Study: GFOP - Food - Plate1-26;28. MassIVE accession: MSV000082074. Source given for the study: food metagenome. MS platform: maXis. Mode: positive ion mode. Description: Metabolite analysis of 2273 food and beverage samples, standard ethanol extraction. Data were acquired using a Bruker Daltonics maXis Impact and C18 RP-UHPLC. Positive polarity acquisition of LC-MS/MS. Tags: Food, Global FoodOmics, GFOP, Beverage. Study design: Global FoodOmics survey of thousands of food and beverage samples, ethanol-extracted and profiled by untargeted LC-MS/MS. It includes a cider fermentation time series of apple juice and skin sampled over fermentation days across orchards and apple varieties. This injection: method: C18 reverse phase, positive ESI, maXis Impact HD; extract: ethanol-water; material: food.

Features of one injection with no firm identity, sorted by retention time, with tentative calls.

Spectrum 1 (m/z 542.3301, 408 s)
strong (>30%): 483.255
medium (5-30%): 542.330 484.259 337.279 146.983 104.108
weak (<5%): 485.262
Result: Tentatively the lipid LPC 20:5 (C28H48NO7P, [M+H]+). A better scan would help confirm this. Estimated probability 0.64.
Peak assignments: 483.255 C25H40O7P+; 146.983 C4H4O4P+; 104.108 C5H14NO+

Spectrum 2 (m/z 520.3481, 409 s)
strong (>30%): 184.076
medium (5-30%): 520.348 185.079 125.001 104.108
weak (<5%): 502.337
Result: C26H51NO7P+; most likely C26H50NO7P as [M+H]+. No structure assigned. Class: Glycerophospholipids. Estimated probability 0.98.
Peak assignments: 184.076 C12H10NO+; 125.001 C2H6O4P+; 104.108 C5H14NO+

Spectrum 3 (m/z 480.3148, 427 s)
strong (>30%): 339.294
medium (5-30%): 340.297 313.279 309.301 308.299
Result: Composition C23H47NO7P+; not identified further. Much of the strong signal is not assigned to this ion.

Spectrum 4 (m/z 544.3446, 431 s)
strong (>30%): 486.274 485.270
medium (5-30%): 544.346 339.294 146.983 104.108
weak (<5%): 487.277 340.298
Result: Composition C26H52NNaO7P+; not identified further.

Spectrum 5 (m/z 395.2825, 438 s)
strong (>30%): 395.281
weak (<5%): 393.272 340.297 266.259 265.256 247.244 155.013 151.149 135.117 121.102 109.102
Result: Tentative composition C23H39O5+. A better scan would help confirm this. Estimated probability 0.73.
Peak assignments: 395.281 C23H39O5+ (precursor); 247.244 C18H31+; 151.149 C11H19+; 135.117 C10H15+; 121.102 C9H13+; 109.102 C8H13+

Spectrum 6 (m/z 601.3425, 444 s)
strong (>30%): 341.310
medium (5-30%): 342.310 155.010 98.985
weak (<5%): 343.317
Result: Composition C27H54O12P+; not identified further.

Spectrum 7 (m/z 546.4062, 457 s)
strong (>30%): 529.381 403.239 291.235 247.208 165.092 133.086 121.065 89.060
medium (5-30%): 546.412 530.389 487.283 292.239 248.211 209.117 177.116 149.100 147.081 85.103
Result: Tentative composition C29H56NO8+. A better scan would help confirm this. Estimated probability 0.77.
Peak assignments: 291.235 C19H31O2+; 247.208 C17H27O+; 209.117 C12H17O3+; 165.092 C10H13O2+; 147.081 C10H11O+; 121.065 C8H9O+

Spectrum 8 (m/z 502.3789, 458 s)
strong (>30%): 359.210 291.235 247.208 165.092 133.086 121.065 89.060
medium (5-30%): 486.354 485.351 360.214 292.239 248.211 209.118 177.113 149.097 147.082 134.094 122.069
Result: Tentatively CCCCCCCCCc1ccc(OCCOCCOCCOCCOCCOCCO)cc1 or a related isomer (C27H48O7, [M+NH4]+). Class: Benzene and substituted derivatives. Estimated probability 0.51.
Possible structures for C27H48O7 [M+NH4]+ (probability): 0.37 CCCCCCCCCc1ccc(OCCOCCOCCOCCOCCOCCO)cc1; 0.29 CCCCCCC(C)(C)c1ccc(OCCOCCOCCOCCOCCOCCO)cc1; 0.04 CCC(C)CCC(CC)c1ccc(OCCOCCOCCOCCOCCOCCO)cc1; 0.30 none of these
Peak assignments: 485.351 C27H49O7+; 247.208 C17H27O+; 209.118 C12H17O3+; 165.092 C10H13O2+; 149.097 C10H13O+; 121.065 C8H9O+

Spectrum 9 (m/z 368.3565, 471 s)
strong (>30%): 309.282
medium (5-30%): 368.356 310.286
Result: C23H46NO2+; most likely C23H46NO2 as [M]+. No structure assigned. Much of the strong signal is not assigned to this ion.

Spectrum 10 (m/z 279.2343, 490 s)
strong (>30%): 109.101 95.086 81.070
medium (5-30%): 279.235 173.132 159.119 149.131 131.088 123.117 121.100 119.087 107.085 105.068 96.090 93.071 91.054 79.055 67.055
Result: Probably FA 18:3, C18H30O2, as [M+H]+. Estimated probability 0.82.
Peak assignments: 149.131 C11H17+; 123.117 C9H15+; 121.100 C9H13+; 119.087 C9H11+; 109.101 C8H13+; 107.085 C8H11+; 105.068 C8H9+; 95.086 C7H11+; 93.071 C7H9+; 91.054 C7H7+; 81.070 C6H9+; 79.055 C6H7+; 67.055 C5H7+

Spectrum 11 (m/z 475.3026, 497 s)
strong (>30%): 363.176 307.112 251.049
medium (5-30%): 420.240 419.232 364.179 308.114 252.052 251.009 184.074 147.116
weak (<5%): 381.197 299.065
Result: C28H44O4P+; most likely C28H43O4P as [M+H]+. No structure assigned. Class: Organic phosphoric acids and derivatives. Estimated probability 0.90.
Possible structures for C28H43O4P [M+H]+ (probability): 0.30 bis(2,4-ditert-butylphenyl) hydrogen phosphate, CC(C)(C)c1ccc(OP(=O)(O)Oc2ccc(C(C)(C)C)cc2C(C)(C)C)c(C(C)(C)C)c1; 0.07 bis(2,6-ditert-butylphenyl) hydrogen phosphate, CC(C)(C)c1cccc(C(C)(C)C)c1OP(=O)(O)Oc1c(C(C)(C)C)cccc1C(C)(C)C; 0.04 CC(C)(C)CC(C)(C)c1ccc(OP(=O)(O)Oc2ccc(C(C)(C)CC(C)(C)C)cc2)cc1; 0.03 bis(3,5-ditert-butylphenyl) hydrogen phosphate, CC(C)(C)c1cc(OP(=O)(O)Oc2cc(C(C)(C)C)cc(C(C)(C)C)c2)cc(C(C)(C)C)c1; 0.56 none of these
Peak assignments: 419.232 C24H36O4P+; 363.176 C20H28O4P+; 307.112 C16H20O4P+; 147.116 C11H15+

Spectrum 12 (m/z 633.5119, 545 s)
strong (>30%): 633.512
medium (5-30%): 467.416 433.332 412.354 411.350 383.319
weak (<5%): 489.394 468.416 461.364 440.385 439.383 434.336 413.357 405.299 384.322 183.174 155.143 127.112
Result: C37H70NaO6+; most likely C37H70O6 as [M+Na]+. No structure assigned. Class: Glycerolipids. A better scan would help confirm this. Estimated probability 0.81.
Peak assignments: 633.512 C37H70NaO6+ (precursor); 489.394 C29H54NaO4+; 461.364 C27H50NaO4+; 433.332 C25H46NaO4+; 411.350 C25H47O4+; 405.299 C23H42NaO4+; 383.319 C23H43O4+; 183.174 C12H23O+; 155.143 C10H19O+; 127.112 C8H15O+

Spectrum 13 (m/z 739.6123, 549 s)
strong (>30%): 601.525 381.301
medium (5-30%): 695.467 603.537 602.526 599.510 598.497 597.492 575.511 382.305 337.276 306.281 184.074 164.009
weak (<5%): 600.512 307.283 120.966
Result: Tentative composition C42H84NaO8+. A better scan would help confirm this. Estimated probability 0.86.
Peak assignments: 601.525 C39H69O4+; 337.276 C21H37O3+

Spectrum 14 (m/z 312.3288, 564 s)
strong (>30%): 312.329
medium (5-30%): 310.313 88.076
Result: C20H42NO+; most likely C20H41NO as [M+H]+. No structure assigned.

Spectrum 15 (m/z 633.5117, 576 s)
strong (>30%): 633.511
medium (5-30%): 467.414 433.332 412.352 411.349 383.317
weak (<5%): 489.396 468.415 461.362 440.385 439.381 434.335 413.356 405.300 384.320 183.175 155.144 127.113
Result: Tentative composition C37H70NaO6+. A better scan would help confirm this. Estimated probability 0.62.
Peak assignments: 633.511 C37H70NaO6+ (precursor); 489.396 C29H54NaO4+; 467.414 C29H55O4+; 461.362 C27H50NaO4+; 439.381 C27H51O4+; 433.332 C25H46NaO4+; 411.349 C25H47O4+; 405.300 C23H42NaO4+; 383.317 C23H43O4+; 183.175 C12H23O+; 155.144 C10H19O+; 127.113 C8H15O+

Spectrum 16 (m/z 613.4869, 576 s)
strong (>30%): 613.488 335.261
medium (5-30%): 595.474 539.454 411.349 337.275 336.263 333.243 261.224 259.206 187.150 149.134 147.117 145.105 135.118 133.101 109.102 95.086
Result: Composition C39H65O5+; not identified further. Class: Glycerolipids. Estimated probability 1.00.
Peak assignments: 613.488 C39H65O5+ (precursor); 595.474 C39H63O4+; 411.349 C25H47O4+; 337.275 C21H37O3+; 333.243 C21H33O3+; 261.224 C18H29O+; 259.206 C18H27O+; 149.134 C11H17+; 147.117 C11H15+; 135.118 C10H15+; 133.101 C10H13+; 109.102 C8H13+; 95.086 C7H11+

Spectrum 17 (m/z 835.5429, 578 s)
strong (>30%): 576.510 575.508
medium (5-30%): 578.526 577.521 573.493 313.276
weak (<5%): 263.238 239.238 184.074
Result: Tentatively the lipid PI 34:2 (C43H79O13P, [M+H]+). This ion alone may not settle the call. Estimated probability 0.58.
Peak assignments: 577.521 C37H69O4+; 575.508 C37H67O4+; 573.493 C37H65O4+; 313.276 C19H37O3+; 263.238 C18H31O+; 239.238 C16H31O+

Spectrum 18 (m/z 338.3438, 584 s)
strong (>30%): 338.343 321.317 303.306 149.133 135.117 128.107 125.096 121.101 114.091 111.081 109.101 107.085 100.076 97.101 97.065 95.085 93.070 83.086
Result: Tentatively the lipid FA 22:1 amide (C22H43NO, [M+H]+). Estimated probability 0.98.
Peak assignments: 338.343 C22H44NO+ (precursor); 321.317 C22H41O+; 303.306 C22H39+; 149.133 C11H17+; 135.117 C10H15+; 128.107 C7H14NO+; 125.096 C8H13O+; 121.101 C9H13+; 114.091 C6H12NO+; 111.081 C7H11O+; 109.101 C8H13+; 107.085 C8H11+; 100.076 C5H10NO+; 97.101 C7H13+; 97.065 C6H9O+; 95.085 C7H11+; 93.070 C7H9+; 83.086 C6H11+

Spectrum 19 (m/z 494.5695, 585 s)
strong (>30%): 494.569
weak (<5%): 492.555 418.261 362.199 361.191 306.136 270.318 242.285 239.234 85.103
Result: Tentative composition C34H72N+. A better scan would help confirm this.

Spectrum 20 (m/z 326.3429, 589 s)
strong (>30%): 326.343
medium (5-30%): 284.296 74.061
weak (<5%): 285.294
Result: Composition C21H44NO+; not identified further. A better scan would help confirm this. Estimated probability 0.95.
Possible structures for C21H43NO [M+H]+ (probability): 0.18 N-propan-2-yloctadecanamide, CCCCCCCCCCCCCCCCCC(=O)NC(C)C; 0.09 16-methyl-N-propan-2-ylheptadecanamide, CC(C)CCCCCCCCCCCCCCC(=O)NC(C)C; 0.73 none of these
Peak assignments: 326.343 C21H44NO+ (precursor); 284.296 C18H38NO+; 74.061 C3H8NO+

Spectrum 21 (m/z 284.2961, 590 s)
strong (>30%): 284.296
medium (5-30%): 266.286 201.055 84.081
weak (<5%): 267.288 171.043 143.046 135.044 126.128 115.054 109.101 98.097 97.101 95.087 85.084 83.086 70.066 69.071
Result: C18H38NO+; most likely C18H37NO as [M+H]+. No structure assigned. Estimated probability 0.83.
Peak assignments: 284.296 C18H38NO+ (precursor); 266.286 C18H36N+; 126.128 C8H16N+; 109.101 C8H13+; 98.097 C6H12N+; 97.101 C7H13+; 95.087 C7H11+; 84.081 C5H10N+; 83.086 C6H11+; 70.066 C4H8N+; 69.071 C5H9+

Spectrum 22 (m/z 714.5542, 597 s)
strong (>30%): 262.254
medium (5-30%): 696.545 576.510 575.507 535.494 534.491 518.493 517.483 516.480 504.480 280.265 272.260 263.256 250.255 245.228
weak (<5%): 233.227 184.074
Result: Tentatively the lipid HexCer 34:2;O3 (C40H75NO9, [M+H]+). A better scan would help confirm this. Estimated probability 0.63.
Peak assignments: 696.545 C40H74NO8+; 575.507 C37H67O4+; 534.491 C34H64NO3+; 518.493 C34H64NO2+; 516.480 C34H62NO2+; 504.480 C33H62NO2+; 280.265 C18H34NO+; 272.260 C16H34NO2+; 262.254 C18H32N+; 250.255 C17H32N+; 245.228 C18H29+; 233.227 C17H29+; 184.074 C12H10NO+

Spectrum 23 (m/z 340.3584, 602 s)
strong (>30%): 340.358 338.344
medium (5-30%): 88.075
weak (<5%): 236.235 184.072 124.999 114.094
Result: C22H46NO+; most likely C22H45NO as [M+H]+. No structure assigned.

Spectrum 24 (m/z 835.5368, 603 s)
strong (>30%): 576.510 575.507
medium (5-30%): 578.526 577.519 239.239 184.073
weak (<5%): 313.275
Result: Tentatively the lipid PI 34:2 (C43H79O13P, [M+H]+). Estimated probability 0.64.
Peak assignments: 577.519 C37H69O4+; 575.507 C37H67O4+; 313.275 C19H37O3+; 239.239 C16H31O+

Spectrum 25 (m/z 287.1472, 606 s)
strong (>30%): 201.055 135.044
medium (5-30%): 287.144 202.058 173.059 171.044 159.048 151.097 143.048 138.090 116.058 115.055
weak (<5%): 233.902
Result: Tentative composition C17H20NO3+. Class: Benzodioxoles. The selected precursor is its M+1 isotope peak. Estimated probability 0.88.
